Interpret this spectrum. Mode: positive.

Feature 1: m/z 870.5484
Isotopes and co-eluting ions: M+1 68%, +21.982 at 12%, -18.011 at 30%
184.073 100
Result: Tentative composition C46H81NO12P+. Retention time: 270 s. CE 30.

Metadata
Source: Caenorhabditis elegans
Mass spectrometer: Thermo Orbitrap ID-X Tribrid
Medium: NGM plates with OP50, 51 mM NaCl
Time: day 1 adult
Method: positive mode lipidomics, C18
Material: whole worms (day 1 adults)
Genotype: wild type
Sample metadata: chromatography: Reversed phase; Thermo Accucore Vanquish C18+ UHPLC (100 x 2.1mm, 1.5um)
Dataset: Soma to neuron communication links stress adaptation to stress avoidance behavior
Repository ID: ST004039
